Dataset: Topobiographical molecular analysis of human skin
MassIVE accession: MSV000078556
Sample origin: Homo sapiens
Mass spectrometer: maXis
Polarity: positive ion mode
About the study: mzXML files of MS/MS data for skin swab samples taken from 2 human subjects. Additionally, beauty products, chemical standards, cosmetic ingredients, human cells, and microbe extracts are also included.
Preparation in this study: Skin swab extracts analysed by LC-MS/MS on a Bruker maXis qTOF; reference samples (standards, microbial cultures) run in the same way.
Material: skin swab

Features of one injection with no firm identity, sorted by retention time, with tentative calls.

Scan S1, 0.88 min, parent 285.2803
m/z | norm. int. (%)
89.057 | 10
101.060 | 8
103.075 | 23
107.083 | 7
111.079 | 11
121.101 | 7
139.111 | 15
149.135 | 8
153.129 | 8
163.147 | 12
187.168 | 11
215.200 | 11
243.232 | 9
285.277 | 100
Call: Tentatively the lipid FA 18:0 (C18H36O2, [M+H]+).

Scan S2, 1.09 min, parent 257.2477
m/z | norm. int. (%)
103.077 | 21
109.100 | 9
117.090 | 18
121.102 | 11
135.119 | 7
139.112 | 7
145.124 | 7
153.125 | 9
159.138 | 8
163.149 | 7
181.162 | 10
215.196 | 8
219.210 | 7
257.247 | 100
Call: The ion is C16H33O2+.

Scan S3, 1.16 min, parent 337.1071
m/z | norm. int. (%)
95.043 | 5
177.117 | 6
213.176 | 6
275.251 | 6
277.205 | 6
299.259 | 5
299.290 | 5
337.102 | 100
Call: Tentative composition C18H18NaO5+. Another ion of the same compound would help confirm this.

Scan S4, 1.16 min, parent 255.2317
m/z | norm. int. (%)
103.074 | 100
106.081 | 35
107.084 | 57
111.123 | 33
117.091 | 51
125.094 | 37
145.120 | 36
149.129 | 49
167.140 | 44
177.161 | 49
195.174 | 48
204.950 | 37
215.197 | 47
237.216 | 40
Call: Tentative composition C16H31O2+. Estimated probability 0.87.
Assigned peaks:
- 103.074 = C5H11O2+
- 107.084 = C8H11+
- 117.091 = C6H13O2+
- 125.094 = C8H13O+
- 145.120 = C8H17O2+
- 167.140 = C11H19O+
- 177.161 = C13H21+
- 195.174 = C13H23O+
- 215.197 = C13H27O2+

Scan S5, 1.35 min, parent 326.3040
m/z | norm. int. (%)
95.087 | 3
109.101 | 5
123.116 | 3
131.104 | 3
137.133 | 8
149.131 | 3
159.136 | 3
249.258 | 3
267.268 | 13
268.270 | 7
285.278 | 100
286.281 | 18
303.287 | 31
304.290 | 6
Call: Tentative composition C20H40NO2+. A better scan would help confirm this. Estimated probability 0.72.
Assigned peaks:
- 109.101 = C8H13+
- 137.133 = C10H17+
- 267.268 = C18H35O+
- 285.278 = C18H37O2+

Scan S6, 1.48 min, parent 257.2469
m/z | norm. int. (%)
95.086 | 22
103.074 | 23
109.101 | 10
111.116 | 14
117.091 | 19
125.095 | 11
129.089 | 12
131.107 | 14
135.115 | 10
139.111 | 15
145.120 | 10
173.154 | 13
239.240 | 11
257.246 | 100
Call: Tentative composition C16H33O2+. Estimated probability 0.80.
Assigned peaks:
- 95.086 = C7H11+
- 103.074 = C5H11O2+
- 109.101 = C8H13+
- 111.116 = C8H15+
- 117.091 = C6H13O2+
- 125.095 = C8H13O+
- 129.089 = C7H13O2+
- 131.107 = C7H15O2+
- 135.115 = C10H15+
- 139.111 = C9H15O+
- 145.120 = C8H17O2+
- 173.154 = C10H21O2+
- 257.246 = C16H33O2+ (precursor)

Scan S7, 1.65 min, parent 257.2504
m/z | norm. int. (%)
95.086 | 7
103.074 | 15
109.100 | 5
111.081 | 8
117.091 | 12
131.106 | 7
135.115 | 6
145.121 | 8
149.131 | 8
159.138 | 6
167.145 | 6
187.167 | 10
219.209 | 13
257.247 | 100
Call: Tentative composition C16H33O2+. Estimated probability 0.80.
Assigned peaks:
- 95.086 = C7H11+
- 103.074 = C5H11O2+
- 109.100 = C8H13+
- 111.081 = C7H11O+
- 117.091 = C6H13O2+
- 131.106 = C7H15O2+
- 135.115 = C10H15+
- 145.121 = C8H17O2+
- 159.138 = C9H19O2+
- 187.167 = C11H23O2+
- 257.247 = C16H33O2+ (precursor)
Chance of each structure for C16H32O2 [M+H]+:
- 0.12 Methyl pentadecanoate, CCCCCCCCCCCCCCC(=O)OC
- 0.88 something else

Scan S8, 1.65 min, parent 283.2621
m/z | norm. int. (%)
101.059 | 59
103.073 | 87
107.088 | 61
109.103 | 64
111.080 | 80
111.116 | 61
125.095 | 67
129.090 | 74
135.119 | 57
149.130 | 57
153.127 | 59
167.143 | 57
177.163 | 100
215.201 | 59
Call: The ion is C18H35O2+. Estimated probability 0.94.
Assigned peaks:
- 101.059 = C5H9O2+
- 103.073 = C5H11O2+
- 111.080 = C7H11O+
- 111.116 = C8H15+
- 125.095 = C8H13O+
- 129.090 = C7H13O2+
- 153.127 = C10H17O+
- 167.143 = C11H19O+
- 215.201 = C13H27O2+

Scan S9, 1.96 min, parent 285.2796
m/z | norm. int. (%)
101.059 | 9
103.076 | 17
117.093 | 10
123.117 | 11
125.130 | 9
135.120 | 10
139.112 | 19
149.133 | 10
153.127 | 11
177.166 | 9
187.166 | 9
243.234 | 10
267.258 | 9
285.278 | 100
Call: The ion is C18H37O2+.

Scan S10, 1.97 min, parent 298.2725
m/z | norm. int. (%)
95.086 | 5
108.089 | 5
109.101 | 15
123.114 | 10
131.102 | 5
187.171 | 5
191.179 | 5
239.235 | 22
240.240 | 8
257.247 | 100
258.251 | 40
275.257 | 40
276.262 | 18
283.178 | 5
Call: Tentative composition C18H36NO2+. A better scan would help confirm this. Estimated probability 0.68.
Assigned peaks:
- 95.086 = C7H11+
- 109.101 = C8H13+
- 239.235 = C16H31O+
- 257.247 = C16H33O2+

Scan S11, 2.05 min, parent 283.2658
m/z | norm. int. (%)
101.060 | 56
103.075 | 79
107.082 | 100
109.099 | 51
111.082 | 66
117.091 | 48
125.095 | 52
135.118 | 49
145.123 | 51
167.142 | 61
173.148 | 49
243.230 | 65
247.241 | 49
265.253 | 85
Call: Tentative composition C18H35O2+.

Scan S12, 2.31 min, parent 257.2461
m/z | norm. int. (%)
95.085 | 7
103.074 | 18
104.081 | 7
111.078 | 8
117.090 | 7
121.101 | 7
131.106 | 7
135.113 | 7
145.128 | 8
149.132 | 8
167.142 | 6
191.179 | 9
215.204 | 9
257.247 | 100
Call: Tentative composition C16H33O2+.

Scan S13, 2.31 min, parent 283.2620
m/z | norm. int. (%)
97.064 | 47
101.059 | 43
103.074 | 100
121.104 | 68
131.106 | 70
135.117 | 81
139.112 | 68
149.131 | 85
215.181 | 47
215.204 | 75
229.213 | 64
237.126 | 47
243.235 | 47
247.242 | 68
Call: Tentative composition C18H35O2+.

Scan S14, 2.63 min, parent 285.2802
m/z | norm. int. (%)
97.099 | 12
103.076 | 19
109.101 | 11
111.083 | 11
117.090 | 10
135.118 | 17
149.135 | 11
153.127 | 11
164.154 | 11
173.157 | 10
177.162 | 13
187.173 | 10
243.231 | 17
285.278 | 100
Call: Tentatively Methyl heptadecanoate, CCCCCCCCCCCCCCCCC(=O)OC or a related isomer (C18H36O2, [M+H]+).

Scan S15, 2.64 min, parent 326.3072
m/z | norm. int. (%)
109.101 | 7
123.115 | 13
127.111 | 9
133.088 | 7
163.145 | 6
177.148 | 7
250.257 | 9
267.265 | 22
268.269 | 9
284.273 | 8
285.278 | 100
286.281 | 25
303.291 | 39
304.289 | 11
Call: Tentative composition C20H40NO2+. Estimated probability 0.72.
Assigned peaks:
- 109.101 = C8H13+
- 123.115 = C9H15+
- 127.111 = C8H15O+
- 267.265 = C18H35O+
- 285.278 = C18H37O2+

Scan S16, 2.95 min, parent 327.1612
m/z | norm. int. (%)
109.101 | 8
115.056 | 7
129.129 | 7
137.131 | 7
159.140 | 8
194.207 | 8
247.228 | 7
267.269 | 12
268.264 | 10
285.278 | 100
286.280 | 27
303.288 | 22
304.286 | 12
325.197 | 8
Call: The ion is C20H23O4+. A better scan would help confirm this. Some main peaks are unassigned, so the spectrum may be mixed.

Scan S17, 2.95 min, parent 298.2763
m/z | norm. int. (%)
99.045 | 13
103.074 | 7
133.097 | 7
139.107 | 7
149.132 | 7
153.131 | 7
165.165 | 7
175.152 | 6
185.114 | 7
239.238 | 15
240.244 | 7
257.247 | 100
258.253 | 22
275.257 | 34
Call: Tentative composition C18H36NO2+. A better scan would help confirm this. Estimated probability 0.64.
Assigned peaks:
- 99.045 = C5H7O2+
- 103.074 = C5H11O2+
- 149.132 = C11H17+
- 239.238 = C16H31O+
- 257.247 = C16H33O2+

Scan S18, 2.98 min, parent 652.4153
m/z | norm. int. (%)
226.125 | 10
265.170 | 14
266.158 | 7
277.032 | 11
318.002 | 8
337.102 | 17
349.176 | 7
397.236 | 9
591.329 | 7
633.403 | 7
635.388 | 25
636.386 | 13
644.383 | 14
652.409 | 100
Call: Tentative composition C28H62NO15+. A better scan would help confirm this.

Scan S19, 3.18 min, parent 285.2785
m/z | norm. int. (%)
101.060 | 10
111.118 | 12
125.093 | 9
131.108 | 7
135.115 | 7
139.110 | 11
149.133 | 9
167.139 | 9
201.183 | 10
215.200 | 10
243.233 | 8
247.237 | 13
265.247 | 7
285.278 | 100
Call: Tentative composition C18H37O2+.

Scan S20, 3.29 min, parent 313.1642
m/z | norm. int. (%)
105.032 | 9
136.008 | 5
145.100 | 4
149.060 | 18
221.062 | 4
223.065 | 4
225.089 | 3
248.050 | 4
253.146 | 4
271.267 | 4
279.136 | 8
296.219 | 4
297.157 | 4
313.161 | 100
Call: Tentative composition C14H26NaO6+. Another ion of the same compound would help confirm this.

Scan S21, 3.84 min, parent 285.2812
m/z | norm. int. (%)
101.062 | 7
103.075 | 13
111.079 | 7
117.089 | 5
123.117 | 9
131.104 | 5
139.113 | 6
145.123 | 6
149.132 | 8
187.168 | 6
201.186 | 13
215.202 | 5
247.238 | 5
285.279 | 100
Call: Tentative composition C18H37O2+.

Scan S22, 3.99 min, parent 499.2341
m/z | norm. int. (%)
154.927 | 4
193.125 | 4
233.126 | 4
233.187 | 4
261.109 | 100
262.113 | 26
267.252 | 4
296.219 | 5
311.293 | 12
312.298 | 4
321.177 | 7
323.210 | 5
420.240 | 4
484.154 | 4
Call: Tentative composition C26H36NaO8+. A better scan would help confirm this. Estimated probability 0.80.
Assigned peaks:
- 321.177 = C20H26NaO2+

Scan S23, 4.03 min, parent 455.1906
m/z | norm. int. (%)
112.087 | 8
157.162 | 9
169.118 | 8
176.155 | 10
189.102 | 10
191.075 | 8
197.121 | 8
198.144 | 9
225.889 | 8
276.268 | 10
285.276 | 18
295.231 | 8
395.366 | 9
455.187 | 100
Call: The ion is C20H32NaO10+. Another ion of the same compound would help confirm this.

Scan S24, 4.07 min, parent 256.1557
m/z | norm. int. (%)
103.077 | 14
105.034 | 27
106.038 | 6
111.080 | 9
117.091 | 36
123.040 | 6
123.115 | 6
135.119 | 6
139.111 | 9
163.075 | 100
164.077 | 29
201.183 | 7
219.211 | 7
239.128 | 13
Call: Tentative composition C13H22NO4+. Estimated probability 0.63.
Assigned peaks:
- 103.077 = C5H11O2+
- 105.034 = C7H5O+
- 111.080 = C7H11O+
- 117.091 = C6H13O2+
- 123.115 = C9H15+
- 139.111 = C9H15O+
- 163.075 = C10H11O2+
- 239.128 = C13H19O4+

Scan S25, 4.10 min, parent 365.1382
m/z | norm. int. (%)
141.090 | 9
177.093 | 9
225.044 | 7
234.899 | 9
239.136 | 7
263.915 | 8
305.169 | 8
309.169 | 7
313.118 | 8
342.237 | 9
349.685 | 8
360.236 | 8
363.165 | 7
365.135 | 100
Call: Tentative composition C20H22NaO5+. Another ion of the same compound would help confirm this.

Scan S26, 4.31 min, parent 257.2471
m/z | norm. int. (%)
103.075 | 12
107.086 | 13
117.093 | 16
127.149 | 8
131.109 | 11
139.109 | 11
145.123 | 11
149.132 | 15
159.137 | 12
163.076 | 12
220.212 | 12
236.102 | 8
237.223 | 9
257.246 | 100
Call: Tentative composition C16H33O2+.

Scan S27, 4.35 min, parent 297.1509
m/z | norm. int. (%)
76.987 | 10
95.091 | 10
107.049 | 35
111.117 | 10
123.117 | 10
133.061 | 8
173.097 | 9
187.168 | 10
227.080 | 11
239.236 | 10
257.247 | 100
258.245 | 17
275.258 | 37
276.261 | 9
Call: Tentative composition C19H21O3+. A better scan would help confirm this. Some main peaks are unassigned, so the spectrum may be mixed.

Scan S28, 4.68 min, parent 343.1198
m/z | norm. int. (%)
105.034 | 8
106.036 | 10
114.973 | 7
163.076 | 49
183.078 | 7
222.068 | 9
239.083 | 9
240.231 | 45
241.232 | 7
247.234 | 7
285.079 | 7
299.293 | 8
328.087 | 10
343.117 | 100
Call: The ion is C19H19O6+. A better scan would help confirm this.

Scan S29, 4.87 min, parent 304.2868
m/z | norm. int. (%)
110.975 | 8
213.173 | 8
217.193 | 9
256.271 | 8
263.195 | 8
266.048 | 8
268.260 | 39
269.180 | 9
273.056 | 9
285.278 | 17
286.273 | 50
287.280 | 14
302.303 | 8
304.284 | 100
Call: Tentative composition C17H38NO3+.
